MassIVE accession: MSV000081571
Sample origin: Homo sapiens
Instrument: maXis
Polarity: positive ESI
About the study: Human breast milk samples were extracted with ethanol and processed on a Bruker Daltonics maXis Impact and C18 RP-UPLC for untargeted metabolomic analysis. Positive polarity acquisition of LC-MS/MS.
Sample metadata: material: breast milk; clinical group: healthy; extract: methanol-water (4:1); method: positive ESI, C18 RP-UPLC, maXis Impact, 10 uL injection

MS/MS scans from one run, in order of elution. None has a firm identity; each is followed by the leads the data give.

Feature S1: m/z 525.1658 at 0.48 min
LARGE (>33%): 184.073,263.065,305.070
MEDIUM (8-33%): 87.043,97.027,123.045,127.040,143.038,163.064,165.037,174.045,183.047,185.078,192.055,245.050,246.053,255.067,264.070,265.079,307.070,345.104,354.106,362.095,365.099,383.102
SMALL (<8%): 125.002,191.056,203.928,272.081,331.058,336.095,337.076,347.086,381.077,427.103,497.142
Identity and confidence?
Losses from the precursor: C6H12O6 to 345.104. Small ions: 123.045 C7H7O2+.

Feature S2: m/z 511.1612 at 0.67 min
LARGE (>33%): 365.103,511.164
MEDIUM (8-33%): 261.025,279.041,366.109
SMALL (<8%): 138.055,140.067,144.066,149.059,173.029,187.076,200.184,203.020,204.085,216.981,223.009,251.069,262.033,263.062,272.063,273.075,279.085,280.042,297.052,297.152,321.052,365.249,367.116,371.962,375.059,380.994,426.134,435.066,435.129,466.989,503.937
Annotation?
Ion formula C18H32NaO15+; adduct and structure open. A better scan would help confirm this.

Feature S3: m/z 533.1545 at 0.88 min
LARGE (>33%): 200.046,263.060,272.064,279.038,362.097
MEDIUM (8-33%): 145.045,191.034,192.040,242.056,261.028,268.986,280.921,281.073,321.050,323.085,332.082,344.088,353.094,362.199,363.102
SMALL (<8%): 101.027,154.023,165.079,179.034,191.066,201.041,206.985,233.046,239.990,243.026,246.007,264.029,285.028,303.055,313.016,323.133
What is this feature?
No annotation.

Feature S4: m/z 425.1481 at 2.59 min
LARGE (>33%): 156.012 [C6H6NO2S+],204.043,302.068,425.148 [C18H25N4O6S+ precursor]
MEDIUM (8-33%): 108.047 [C3H10NOS+],122.061,124.039 [C6H6NO2+],124.088,153.043,186.031,212.243,214.115,238.104 [C7H16N3O6+],239.121 [C12H19N2OS+],254.100 [C16H16NS+],279.085 [C12H13N3O5+•],317.041,323.047,335.045 [C15H13NO6S+•],353.060,371.071
SMALL (<8%): 118.074,118.090,123.065 [C4H11O4+],129.102 [C6H13N2O+],136.068,158.003,206.044 [C10H8NO4+],211.091 [C10H15N2OS+],270.093,274.047,274.943,275.129,281.075 [C16H13N2OS+],295.945,393.961
Identity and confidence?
Ion formula probably C18H25N4O6S+.
Candidates for C18H24N4O6S [M+H]+, with the chance of each: Cc1cc(C)nc(NS(=O)(=O)c2ccc(NC3OC(C)C(O)C(O)C3O)cc2)n1 (in silico) 0.15; none of these 0.85

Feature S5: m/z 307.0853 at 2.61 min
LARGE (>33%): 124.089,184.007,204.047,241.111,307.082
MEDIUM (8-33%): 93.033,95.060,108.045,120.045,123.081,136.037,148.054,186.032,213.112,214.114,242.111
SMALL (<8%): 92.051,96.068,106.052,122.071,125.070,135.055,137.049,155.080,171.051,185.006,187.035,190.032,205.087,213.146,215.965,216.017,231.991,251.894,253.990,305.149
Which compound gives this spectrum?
Small ions: 123.081 C8H11O+, 108.045 C6H6NO+, 95.060 C5H7N2+.

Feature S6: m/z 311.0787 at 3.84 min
LARGE (>33%): 156.077 [C6H10N3O2+ (piece *Nc1cc(OC)nc(OC)n1)]
MEDIUM (8-33%): 108.045,154.061 [C6H8N3O2+ (piece *Nc1cc(OC)nc(OC)n1)],156.011 [C6H6NO2S+ (piece *S(=O)(=O)c1ccc(N)cc1)],173.058 [C9H7N3O+•],218.023 [C6H8N3O4S+ (piece *S(=O)(=O)Nc1cc(OC)nc(OC)n1)],245.103 [C12H13N4O2+],311.080 [C12H15N4O4S+ precursor]
SMALL (<8%): 92.050 [C6H6N+ (piece *c1ccc(N)cc1)],109.049,127.052,141.054,155.068,157.080,230.080,246.105
Which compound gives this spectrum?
Likely Sulfadimethoxine, COc1cc(NS(=O)(=O)c2ccc(N)cc2)nc(OC)n1 (C12H14N4O4S, [M+H]+). Likely class: Benzene and substituted derivatives.
Candidates for C12H14N4O4S [M+H]+, with the chance of each: Sulfadimethoxine, COc1cc(NS(=O)(=O)c2ccc(N)cc2)nc(OC)n1 0.79; sulphamoprine, COc1cc(OC)nc(NS(=O)(=O)c2ccc(N)cc2)n1 0.09; Sulfadoxine, COc1ncnc(NS(=O)(=O)c2ccc(N)cc2)c1OC 0.05; none of these 0.07

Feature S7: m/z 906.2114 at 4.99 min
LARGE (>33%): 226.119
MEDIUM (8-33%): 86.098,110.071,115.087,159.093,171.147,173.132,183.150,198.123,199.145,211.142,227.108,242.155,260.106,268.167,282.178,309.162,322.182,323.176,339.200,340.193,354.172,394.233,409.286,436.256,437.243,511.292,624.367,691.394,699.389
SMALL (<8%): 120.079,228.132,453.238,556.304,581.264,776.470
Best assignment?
Small ions: 173.132 C13H17+, 115.087 C5H11N2O+.

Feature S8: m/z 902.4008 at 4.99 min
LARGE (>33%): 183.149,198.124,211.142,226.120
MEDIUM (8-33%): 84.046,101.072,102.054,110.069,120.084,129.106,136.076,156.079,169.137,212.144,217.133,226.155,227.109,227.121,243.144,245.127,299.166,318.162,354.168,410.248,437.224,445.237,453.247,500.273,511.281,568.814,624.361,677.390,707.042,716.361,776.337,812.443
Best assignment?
Small ions: 136.076 C8H10NO+, 101.072 C4H9N2O+. Possible markers: 136.076 (tyrosine immonium).

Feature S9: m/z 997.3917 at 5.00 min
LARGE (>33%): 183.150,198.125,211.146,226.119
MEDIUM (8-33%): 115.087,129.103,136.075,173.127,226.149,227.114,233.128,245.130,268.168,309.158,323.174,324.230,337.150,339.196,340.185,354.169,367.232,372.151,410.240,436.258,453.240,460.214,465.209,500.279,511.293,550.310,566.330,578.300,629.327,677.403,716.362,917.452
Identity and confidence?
Small ions: 115.087 C5H11N2O+.

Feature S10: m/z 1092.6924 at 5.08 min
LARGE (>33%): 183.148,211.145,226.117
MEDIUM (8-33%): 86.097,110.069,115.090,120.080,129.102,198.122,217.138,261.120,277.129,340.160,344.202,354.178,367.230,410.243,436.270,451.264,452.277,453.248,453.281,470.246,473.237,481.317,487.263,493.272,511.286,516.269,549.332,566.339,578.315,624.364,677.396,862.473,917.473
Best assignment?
Small ions: 120.080 C8H10N+. Possible markers: 120.080 (phenylalanine immonium).

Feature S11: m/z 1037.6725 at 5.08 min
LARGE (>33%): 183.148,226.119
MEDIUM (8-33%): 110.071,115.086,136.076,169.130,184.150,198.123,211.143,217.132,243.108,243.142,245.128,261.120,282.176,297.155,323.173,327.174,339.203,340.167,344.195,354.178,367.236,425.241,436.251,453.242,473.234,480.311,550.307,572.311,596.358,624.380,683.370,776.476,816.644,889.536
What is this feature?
Small ions: 136.076 C8H10NO+, 110.071 C5H8N3+. Possible markers: 110.071 (histidine immonium).

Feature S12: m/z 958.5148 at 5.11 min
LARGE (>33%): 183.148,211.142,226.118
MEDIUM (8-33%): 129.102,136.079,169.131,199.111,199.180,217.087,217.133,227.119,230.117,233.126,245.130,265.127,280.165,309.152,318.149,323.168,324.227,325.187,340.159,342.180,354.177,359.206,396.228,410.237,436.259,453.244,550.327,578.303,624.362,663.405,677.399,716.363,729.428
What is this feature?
Small ions: 129.102 C6H13N2O+.

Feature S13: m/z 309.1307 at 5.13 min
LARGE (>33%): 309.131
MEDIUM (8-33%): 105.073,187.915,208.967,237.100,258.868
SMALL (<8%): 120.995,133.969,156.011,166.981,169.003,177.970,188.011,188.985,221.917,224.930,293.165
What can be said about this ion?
Ion formula probably C14H22NaO6+. This ion alone may not settle the call.

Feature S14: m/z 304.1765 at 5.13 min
LARGE (>33%): 113.060 [C6H9O2+]
MEDIUM (8-33%): 114.065,217.856,237.105,247.086
SMALL (<8%): 98.988,119.003,120.077,123.045,128.074,163.025,167.034 [C8H7O4+],184.028,201.075 [C9H13O5+],202.933,219.088,219.120,235.017,239.127 [C13H19O4+]
What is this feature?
Ion formula probably C14H26NO6+. A better scan would help confirm this.
Candidates for C14H22O6 [M+NH4]+, with the chance of each: C=C(C)C(=O)OCCOCCOCCOC(=O)C(=C)C 0.29; none of these 0.71

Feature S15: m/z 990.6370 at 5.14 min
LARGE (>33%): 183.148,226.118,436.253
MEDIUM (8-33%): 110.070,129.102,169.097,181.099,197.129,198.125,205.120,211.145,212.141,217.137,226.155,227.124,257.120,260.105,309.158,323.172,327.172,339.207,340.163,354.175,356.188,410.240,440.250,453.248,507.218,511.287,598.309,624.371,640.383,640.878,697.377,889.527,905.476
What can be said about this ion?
Small ions: 169.097 C8H13N2O2+, 129.102 C6H13N2O+.

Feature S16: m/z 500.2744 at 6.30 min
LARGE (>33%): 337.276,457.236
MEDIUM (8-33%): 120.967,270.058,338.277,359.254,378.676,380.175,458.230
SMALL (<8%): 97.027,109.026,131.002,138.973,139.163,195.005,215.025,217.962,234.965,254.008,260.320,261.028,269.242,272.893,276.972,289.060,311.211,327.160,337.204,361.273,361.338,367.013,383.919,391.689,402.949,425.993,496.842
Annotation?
Ion formula C23H44NNaO7P+; adduct and structure open.
